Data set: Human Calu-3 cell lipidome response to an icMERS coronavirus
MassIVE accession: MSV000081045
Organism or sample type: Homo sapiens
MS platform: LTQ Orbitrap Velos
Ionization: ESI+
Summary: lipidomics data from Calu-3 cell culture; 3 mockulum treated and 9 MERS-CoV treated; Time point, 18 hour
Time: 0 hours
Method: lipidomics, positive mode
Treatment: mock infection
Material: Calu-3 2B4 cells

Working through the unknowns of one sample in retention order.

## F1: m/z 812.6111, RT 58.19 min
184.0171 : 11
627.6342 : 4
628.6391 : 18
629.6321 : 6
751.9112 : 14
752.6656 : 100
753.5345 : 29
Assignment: Ion formula C46H87NO8P+; adduct and structure open. This scan alone may not settle the call. Much of the strong signal is not assigned to this ion.

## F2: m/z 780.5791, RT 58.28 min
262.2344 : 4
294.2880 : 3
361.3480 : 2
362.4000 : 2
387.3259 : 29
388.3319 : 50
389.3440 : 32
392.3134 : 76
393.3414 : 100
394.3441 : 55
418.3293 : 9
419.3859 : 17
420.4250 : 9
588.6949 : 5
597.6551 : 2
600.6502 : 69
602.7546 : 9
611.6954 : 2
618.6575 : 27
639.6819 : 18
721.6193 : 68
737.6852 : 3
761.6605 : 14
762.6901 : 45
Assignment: Ion formula probably C45H81NO7P+. The selected precursor is its M+2 isotope peak.

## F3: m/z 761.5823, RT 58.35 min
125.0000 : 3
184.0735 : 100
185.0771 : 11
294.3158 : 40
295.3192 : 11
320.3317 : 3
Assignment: Ion formula probably C42H83NO8P+. The selected precursor is its M+1 isotope peak. (p = 0.55)

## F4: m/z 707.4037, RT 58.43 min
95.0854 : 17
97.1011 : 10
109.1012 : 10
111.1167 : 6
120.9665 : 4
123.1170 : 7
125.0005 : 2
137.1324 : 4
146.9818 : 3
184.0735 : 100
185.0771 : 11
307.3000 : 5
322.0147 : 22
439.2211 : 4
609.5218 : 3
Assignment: By mass alone: 123.1170 C9H15+, 111.1167 C8H15+, 109.1012 C8H13+, 97.1011 C7H13+, 95.0854 C7H11+. No confident formula. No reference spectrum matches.

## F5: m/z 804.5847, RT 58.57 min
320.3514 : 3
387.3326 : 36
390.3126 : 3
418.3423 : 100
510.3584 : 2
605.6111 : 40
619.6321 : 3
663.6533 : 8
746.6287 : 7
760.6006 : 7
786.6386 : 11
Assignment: Ion formula C47H83NO7P+; adduct and structure open. This scan alone may not settle the call. (p = 0.94).
Assigned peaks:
- 418.3423: C27H46O3+•
- 760.6006: C46H83NO5P+

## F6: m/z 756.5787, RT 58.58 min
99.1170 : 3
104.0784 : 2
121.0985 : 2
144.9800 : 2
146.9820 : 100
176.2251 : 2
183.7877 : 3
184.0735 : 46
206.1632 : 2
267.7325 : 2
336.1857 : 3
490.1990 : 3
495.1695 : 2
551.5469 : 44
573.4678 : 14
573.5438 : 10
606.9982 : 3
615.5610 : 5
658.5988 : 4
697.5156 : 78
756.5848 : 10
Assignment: Ion formula probably C43H81NO7P+. The selected precursor is its M+2 isotope peak.

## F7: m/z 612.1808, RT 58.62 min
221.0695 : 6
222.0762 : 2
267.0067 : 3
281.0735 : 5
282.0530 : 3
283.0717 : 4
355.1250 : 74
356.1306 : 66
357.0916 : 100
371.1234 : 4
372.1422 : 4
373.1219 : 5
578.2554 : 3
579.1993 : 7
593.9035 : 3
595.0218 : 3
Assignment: Likely siloxane background ion. This scan alone may not settle the call. (p = 0.93)

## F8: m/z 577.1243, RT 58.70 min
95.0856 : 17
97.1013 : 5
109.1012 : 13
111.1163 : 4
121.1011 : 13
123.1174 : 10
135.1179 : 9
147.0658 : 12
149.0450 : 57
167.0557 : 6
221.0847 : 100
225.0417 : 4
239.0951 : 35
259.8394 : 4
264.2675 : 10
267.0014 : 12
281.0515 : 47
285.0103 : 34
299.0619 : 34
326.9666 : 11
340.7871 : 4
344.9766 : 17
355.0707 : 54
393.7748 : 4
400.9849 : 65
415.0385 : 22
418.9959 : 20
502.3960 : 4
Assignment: By mass alone: 123.1174 C9H15+, 121.1011 C9H13+, 109.1012 C8H13+, 95.0856 C7H11+. No confident formula. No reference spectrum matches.

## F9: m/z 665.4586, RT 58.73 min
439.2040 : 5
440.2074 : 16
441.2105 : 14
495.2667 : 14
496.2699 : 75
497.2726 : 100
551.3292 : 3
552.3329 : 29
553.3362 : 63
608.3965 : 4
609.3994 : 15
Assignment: Ion formula probably C42H64O4P+. The selected precursor is its M+2 isotope peak.

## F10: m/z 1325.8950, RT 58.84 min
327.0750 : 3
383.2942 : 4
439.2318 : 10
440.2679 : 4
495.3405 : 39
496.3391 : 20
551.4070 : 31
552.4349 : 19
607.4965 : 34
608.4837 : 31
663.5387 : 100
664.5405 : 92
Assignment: Ion formula probably C84H127O8P2+. Another ion of the same compound would help confirm this. Much of the strong signal is not assigned to this ion.

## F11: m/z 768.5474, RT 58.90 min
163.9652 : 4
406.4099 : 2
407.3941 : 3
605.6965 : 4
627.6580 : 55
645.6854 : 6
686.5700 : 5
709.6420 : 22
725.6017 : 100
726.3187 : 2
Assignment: Ion formula C41H80NNaO8P+; adduct and structure open. This scan alone may not settle the call. Much of the strong signal is not assigned to this ion.

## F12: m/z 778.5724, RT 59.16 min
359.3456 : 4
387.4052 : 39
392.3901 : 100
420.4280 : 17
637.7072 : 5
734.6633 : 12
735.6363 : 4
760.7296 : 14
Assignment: Ion formula probably C45H81NO7P+. (p = 0.51).
Assigned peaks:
- 392.3901: C26H50NO+

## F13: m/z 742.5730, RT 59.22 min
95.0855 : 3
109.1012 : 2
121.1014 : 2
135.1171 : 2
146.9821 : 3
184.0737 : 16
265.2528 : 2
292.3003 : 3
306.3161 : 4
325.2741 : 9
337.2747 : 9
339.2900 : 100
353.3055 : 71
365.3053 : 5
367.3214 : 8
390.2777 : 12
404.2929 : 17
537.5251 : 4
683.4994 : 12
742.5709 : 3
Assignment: Ion formula probably C42H81NO7P+.
Assigned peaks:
- 184.0737: C5H15NO4P+
- 325.2741: C20H37O3+
- 337.2747: C21H37O3+
- 339.2900: C21H39O3+
- 353.3055: C22H41O3+
- 365.3053: C23H41O3+
- 367.3214: C23H43O3+
- 537.5251: C35H69O3+
- 683.4994: C39H72O7P+
- 742.5709: C42H81NO7P+ precursor

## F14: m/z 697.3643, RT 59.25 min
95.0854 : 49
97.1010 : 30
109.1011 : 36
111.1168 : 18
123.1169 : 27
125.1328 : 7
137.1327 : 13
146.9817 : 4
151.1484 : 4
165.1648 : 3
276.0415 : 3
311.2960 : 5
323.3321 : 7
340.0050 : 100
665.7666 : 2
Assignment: By mass alone: 137.1327 C10H17+, 125.1328 C9H17+, 123.1169 C9H15+, 111.1168 C8H15+, 109.1011 C8H13+, 97.1010 C7H13+, 95.0854 C7H11+. No confident formula. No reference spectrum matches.

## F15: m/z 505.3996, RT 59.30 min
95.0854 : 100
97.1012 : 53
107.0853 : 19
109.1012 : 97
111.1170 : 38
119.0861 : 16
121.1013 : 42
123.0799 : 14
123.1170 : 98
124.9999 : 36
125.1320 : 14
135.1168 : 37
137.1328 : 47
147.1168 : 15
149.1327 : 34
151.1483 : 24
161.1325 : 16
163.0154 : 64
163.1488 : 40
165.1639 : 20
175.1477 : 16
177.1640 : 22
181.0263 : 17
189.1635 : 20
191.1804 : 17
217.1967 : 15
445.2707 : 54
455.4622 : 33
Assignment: By mass alone: 165.1639 C12H21+, 163.1488 C12H19+, 161.1325 C12H17+, 151.1483 C11H19+, 149.1327 C11H17+, 147.1168 C11H15+, 137.1328 C10H17+, 135.1168 C10H15+, 125.1320 C9H17+, 123.1170 C9H15+, 121.1013 C9H13+, 119.0861 C9H11+, 111.1170 C8H15+, 109.1012 C8H13+, 107.0853 C8H11+, 97.1012 C7H13+, 95.0854 C7H11+. Ranked ion formulas (unconfirmed): C28H58O5P+ (90% of fragment height). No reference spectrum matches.
